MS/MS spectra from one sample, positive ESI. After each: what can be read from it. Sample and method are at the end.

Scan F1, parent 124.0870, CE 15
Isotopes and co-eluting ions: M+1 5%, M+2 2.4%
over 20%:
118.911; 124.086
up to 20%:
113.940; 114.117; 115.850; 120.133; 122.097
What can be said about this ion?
Composition C6H10N3+; not identified further. This scan alone may not settle the call. It comes off at 782 s.

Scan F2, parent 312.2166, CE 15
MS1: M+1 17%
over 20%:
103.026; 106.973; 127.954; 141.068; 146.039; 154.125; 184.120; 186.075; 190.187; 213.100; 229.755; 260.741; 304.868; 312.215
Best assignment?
Best ion formula, uncertain: C17H30NO4+. This scan alone may not settle the call. Some main peaks are unassigned, so the spectrum may be mixed. It comes off at 405 s.

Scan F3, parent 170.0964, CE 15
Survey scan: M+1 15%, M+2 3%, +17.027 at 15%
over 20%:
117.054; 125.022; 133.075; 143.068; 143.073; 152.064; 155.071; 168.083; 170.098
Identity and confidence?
Best ion formula, uncertain: C12H12N+. Some main peaks are unassigned, so the spectrum may be mixed. It comes off at 727 s.

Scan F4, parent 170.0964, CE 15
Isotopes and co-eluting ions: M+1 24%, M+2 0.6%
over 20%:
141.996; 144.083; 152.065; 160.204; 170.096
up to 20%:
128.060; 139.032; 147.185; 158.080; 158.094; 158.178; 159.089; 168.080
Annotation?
Composition C12H12N+; not identified further. This scan alone may not settle the call. Some main peaks are unassigned, so the spectrum may be mixed. It comes off at 691 s.

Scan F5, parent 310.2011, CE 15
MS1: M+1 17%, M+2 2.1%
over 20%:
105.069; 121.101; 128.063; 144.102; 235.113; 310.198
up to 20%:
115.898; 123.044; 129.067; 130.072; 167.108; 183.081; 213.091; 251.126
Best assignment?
Ranked ion formulas (unconfirmed): C17H28NO4+ (51% of fragment height). Top candidate: [M+H]+ of C17H27NO4. Under C17H28NO4+: peaks explained: 167.108 C10H15O2+, 144.102 C7H14NO2+, 123.044 C7H7O2+, 121.101 C9H13+, 105.069 C8H9+. It comes off at 356 s.

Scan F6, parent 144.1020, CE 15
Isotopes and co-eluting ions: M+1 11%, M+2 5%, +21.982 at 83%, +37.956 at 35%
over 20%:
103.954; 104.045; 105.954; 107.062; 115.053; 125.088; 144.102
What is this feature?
Best ion formula, uncertain: C7H14NO2+. Some main peaks are unassigned, so the spectrum may be mixed. It comes off at 608 s.

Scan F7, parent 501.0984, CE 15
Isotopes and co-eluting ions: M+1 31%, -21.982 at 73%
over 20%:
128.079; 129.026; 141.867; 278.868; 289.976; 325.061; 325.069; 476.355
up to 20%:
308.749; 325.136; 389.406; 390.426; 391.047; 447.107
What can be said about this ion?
Best ion formula, uncertain: C22H22NaO12+. This scan alone may not settle the call. Some main peaks are unassigned, so the spectrum may be mixed. It comes off at 292 s.

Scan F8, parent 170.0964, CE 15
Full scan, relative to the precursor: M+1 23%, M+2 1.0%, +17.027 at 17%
over 20%:
102.047; 104.866; 112.066; 118.068; 120.081 [C8H10N+ (loss of C4H2)]; 126.047; 131.060; 132.081 [C9H10N+ (loss of C3H2)]; 145.090; 152.065; 154.064 [C11H8N+ (loss of CH4)]; 162.818; 170.093; 170.098 [C12H12N+ precursor]
Annotation?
Best ion formula, uncertain: C12H12N+. It comes off at 711 s.

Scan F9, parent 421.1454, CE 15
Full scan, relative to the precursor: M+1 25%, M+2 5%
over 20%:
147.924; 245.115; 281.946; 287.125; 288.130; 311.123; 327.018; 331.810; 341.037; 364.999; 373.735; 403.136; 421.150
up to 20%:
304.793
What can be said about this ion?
Best ion formula, uncertain: C19H26NaO9+. This scan alone may not settle the call. It comes off at 293 s.

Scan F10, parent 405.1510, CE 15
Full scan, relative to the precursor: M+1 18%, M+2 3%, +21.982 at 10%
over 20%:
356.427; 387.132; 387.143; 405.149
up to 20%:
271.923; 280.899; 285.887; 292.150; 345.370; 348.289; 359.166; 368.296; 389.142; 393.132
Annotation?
Losses from the precursor: H2O to 387.143. It comes off at 447 s.

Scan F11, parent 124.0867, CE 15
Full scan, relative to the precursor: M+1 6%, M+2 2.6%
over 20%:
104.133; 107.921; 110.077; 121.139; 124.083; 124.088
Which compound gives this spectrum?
Best ion formula, uncertain: C6H10N3+. Some main peaks are unassigned, so the spectrum may be mixed. It comes off at 619 s.

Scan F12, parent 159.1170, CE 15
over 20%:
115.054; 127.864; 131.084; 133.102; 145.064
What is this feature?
Best ion formula, uncertain: C12H15+. Some main peaks are unassigned, so the spectrum may be mixed. The spectrum may be mixed. It comes off at 331 s.

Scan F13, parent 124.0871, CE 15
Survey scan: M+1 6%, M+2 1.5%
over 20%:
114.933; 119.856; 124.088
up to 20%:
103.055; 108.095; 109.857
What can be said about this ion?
Best ion formula, uncertain: C6H10N3+. It comes off at 691 s.

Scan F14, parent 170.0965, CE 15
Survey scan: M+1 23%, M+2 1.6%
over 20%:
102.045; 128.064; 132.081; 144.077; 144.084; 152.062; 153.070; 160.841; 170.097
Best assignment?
Composition C12H12N+; not identified further. This scan alone may not settle the call. It comes off at 655 s.

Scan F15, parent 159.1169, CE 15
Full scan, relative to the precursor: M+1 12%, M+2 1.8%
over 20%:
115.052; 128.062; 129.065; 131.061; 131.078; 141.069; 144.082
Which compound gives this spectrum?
Composition C12H15+; not identified further. This scan alone may not settle the call. Some main peaks are unassigned, so the spectrum may be mixed. It comes off at 350 s.

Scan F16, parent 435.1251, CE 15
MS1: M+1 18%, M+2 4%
over 20%:
259.094 [C13H16NaO4+ (loss of C6H8O6)]; 435.125 [C19H24NaO10+ precursor]
up to 20%:
159.117; 260.100; 325.104; 329.098; 355.120; 417.111
What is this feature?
C19H24NaO10+; most likely C19H24O10 as [M+Na]+. No structure assigned. Another ion of the same compound would help confirm this. It comes off at 285 s.

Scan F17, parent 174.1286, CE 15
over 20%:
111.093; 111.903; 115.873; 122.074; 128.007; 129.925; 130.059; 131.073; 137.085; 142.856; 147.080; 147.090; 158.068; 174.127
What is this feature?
Composition C12H16N+; not identified further. This scan alone may not settle the call. Some main peaks are unassigned, so the spectrum may be mixed. The spectrum may be mixed. It comes off at 741 s.

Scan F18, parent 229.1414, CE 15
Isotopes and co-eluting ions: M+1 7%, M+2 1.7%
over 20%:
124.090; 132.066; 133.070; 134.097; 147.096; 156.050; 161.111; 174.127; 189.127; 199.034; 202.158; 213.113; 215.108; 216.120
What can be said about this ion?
Fragments with one fitting formula: 134.097 C9H12N+. It comes off at 625 s.

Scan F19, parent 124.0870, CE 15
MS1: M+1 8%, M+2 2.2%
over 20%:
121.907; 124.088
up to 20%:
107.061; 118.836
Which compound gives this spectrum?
Best ion formula, uncertain: C6H10N3+. It comes off at 766 s.

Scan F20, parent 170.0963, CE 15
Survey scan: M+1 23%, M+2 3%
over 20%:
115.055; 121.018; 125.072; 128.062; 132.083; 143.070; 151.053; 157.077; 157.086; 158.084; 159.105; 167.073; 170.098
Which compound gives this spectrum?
Best ion formula, uncertain: C12H12N+. This scan alone may not settle the call. It comes off at 623 s.

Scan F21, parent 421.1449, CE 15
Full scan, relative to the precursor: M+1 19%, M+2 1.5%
over 20%:
103.054 [C8H7+]; 109.053; 151.075 [C9H11O2+]; 200.108; 227.104 [C13H16NaO2+ (loss of C6H10O7)]; 245.116; 246.122; 421.146 [C19H26NaO9+ precursor]
up to 20%:
175.113 [C12H15O+]; 248.134; 282.189; 283.043; 331.190; 340.992
Best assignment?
C19H26NaO9+; most likely C19H26O9 as [M+Na]+. No structure assigned. This scan alone may not settle the call. It comes off at 367 s.

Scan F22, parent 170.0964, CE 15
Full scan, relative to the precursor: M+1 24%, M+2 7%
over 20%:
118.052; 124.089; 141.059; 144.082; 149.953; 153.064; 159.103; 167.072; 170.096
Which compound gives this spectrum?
Composition C12H12N+; not identified further. This scan alone may not settle the call. It comes off at 558 s.

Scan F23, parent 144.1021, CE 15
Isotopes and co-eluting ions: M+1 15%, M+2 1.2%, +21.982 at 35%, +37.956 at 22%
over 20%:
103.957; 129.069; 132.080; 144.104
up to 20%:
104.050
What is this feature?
Best ion formula, uncertain: C7H14NO2+. Some main peaks are unassigned, so the spectrum may be mixed. It comes off at 624 s.

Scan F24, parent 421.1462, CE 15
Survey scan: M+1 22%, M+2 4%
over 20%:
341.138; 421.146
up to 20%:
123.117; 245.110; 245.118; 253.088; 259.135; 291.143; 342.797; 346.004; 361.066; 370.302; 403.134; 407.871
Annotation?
Composition C19H26NaO9+; not identified further. This scan alone may not settle the call. It comes off at 333 s.

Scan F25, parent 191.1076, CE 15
over 20%:
105.959; 111.059; 115.053 [C9H7+ (loss of C3H8O2)]; 117.070 [C9H9+ (loss of C3H6O2)]; 129.071 [C10H9+ (loss of C2H6O2)]; 132.011; 145.100; 165.071
Which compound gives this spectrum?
Best ion formula, uncertain: C12H15O2+. The spectrum may be mixed. It comes off at 301 s.

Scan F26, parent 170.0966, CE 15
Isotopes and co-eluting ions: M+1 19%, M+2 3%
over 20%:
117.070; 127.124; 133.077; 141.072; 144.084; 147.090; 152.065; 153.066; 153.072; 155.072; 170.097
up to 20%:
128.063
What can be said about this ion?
Composition C12H12N+; not identified further. Some main peaks are unassigned, so the spectrum may be mixed. It comes off at 575 s.

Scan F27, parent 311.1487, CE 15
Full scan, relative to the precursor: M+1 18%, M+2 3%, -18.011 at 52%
over 20%:
105.070 [C8H9+]; 107.086 [C8H11+]; 117.070 [C9H9+ (loss of C7H14O6)]; 119.086 [C9H11+ (loss of C7H12O6)]; 129.072; 131.084; 131.087; 133.101 [C10H13+ (loss of C6H10O6)]; 143.086 [C11H11+ (loss of C5H12O6)]; 145.104; 157.098; 205.121 [C13H17O2+ (loss of C3H6O4)]; 209.874; 223.135 [C13H19O3+ (loss of C3H4O3)]
What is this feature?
C16H23O6+; most likely C16H22O6 as [M+H]+. No structure assigned. It comes off at 289 s.

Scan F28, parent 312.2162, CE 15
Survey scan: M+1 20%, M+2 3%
over 20%:
105.070 [C8H9+]; 106.072; 121.101 [C9H13+ (loss of C8H17NO4)]; 123.117 [C9H15+ (loss of C8H15NO4)]; 131.086 [C10H11+ (loss of C7H19NO4)]; 144.103 [C7H14NO2+ (loss of C10H16O2)]; 145.105; 227.117; 253.142 [C14H21O4+ (loss of C3H9N)]; 312.215 [C17H30NO4+ precursor]
up to 20%:
115.053 [C9H7+ (loss of C8H23NO4)]; 129.070 [C10H9+ (loss of C7H21NO4)]; 165.071 [C13H9+ (loss of C4H21NO4)]; 269.131
Identity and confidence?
Best ion formula, uncertain: C17H30NO4+. It comes off at 375 s.

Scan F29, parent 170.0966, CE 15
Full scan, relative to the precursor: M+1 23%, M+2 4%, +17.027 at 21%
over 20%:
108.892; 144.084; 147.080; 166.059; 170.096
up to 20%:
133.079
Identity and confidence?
Composition C12H12N+; not identified further. This scan alone may not settle the call. Some main peaks are unassigned, so the spectrum may be mixed. It comes off at 767 s.

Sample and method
MS platform: Waters SYNAPT G2-S
